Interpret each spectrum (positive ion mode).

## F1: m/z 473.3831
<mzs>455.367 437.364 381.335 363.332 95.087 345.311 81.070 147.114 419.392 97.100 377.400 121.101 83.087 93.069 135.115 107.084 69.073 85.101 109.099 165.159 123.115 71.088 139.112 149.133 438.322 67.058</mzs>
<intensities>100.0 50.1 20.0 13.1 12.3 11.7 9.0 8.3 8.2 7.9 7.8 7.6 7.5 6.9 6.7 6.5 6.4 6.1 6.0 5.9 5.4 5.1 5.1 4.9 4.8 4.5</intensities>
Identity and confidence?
Composition C27H53O6+; not identified further. This ion alone may not settle the call. It comes off at 9.0 min.

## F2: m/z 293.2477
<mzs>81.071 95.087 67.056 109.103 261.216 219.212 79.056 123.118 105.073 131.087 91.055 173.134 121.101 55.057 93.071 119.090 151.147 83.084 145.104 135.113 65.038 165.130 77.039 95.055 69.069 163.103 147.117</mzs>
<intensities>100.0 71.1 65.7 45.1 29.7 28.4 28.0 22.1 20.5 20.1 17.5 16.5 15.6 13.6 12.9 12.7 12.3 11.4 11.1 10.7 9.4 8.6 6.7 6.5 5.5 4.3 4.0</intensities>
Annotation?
Composition C19H33O2+; not identified further. A better scan would help confirm this. It comes off at 9.0 min.

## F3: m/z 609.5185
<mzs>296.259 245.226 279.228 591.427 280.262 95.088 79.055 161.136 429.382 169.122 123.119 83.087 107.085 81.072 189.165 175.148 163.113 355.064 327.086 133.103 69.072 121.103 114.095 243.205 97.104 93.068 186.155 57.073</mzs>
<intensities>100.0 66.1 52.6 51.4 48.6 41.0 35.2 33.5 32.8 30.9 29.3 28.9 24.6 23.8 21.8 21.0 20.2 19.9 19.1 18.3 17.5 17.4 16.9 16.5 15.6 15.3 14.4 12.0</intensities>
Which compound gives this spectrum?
Small ions: 107.085 C8H11+, 83.087 C6H11+, 79.055 C6H7+. No formula scored well. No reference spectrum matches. It comes off at 9.0 min.

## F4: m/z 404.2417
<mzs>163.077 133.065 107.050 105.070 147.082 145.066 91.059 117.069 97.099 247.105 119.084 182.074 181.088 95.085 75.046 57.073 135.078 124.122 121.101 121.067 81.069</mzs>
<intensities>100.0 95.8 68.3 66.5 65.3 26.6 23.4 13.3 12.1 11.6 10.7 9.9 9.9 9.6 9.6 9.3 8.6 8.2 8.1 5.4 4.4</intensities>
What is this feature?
Small ions: 121.101 C9H13+, 107.050 C7H7O+, 105.070 C8H9+. No formula scored well. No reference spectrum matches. It comes off at 9.0 min.

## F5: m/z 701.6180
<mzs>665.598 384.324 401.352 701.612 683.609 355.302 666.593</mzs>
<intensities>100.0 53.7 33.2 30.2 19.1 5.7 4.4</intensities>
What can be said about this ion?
Tentatively CCCCCCC(O)CCCCCCCCCCC(=O)NCc1cccc(CNC(=O)CCCCCCCCCCC(O)CCCCCC)c1 or a related isomer (C44H80N2O4, [M+H]+). Likely class: Fatty Acyls. It comes off at 9.0 min.
Structure candidates for C44H80N2O4 [M+H]+, most likely first: CCCCCCC(O)CCCCCCCCCCC(=O)NCc1cccc(CNC(=O)CCCCCCCCCCC(O)CCCCCC)c1 (0.55) | CCCCCCC(O)CCCCCCCCCCC(=O)NCc1ccc(CNC(=O)CCCCCCCCCCC(O)CCCCCC)cc1 (0.05) | something else (0.40)
Peak assignments: 355.302: C25H39O+ | 401.352: C26H45N2O+ | 665.598: C44H77N2O2+ (loss of 2 H2O) | 683.609: C44H79N2O3+ (loss of H2O) | 701.612: C44H81N2O4+ precursor

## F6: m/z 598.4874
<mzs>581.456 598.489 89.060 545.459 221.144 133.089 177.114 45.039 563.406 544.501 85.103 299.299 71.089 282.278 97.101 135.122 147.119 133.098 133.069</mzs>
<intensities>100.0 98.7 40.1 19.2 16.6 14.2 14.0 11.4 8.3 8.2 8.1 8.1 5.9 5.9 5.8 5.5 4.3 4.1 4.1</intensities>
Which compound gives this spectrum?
Composition C31H68NO9+; not identified further. A better scan would help confirm this. It comes off at 9.0 min.

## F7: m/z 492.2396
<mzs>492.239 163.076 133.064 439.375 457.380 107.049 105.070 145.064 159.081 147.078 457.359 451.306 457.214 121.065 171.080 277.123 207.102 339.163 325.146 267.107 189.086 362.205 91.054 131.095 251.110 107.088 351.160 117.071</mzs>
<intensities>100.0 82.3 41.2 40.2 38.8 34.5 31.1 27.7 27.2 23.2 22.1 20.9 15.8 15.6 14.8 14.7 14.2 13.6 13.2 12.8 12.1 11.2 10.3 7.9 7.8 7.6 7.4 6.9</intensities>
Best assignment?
C29H34NO6+; most likely C29H30O6 as [M+NH4]+. No structure assigned. A better scan would help confirm this. It comes off at 9.0 min.
Peak assignments: 91.054: C7H7+ | 105.070: C8H9+ | 107.049: C7H7O+ | 121.065: C8H9O+ | 133.064: C9H9O+ | 145.064: C10H9O+ | 159.081: C11H11O+ | 163.076: C10H11O2+ | 171.080: C12H11O+ | 207.102: C12H15O3+ | 277.123: C19H17O2+ | 325.146: C20H21O4+ | 339.163: C24H21NO+• | 351.160: C22H23O4+ | 362.205: C28H26+• | 492.239: C29H34NO6+ precursor

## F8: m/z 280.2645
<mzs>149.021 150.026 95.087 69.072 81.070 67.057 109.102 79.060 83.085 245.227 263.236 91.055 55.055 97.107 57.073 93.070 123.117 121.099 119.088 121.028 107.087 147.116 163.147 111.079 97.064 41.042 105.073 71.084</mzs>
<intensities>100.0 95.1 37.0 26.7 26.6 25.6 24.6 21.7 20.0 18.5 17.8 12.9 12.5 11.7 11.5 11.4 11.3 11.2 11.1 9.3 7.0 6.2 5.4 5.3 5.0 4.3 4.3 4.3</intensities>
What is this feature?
Composition C18H34NO+; not identified further. A better scan would help confirm this. Much of the strong signal is not assigned to this ion. It comes off at 9.1 min.

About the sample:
Source given for the study: unidentified soil organisms
Instrument: TripleTOF 5600
Sample: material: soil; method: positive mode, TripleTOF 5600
Title: Nitrogen deposition soil samples
MassIVE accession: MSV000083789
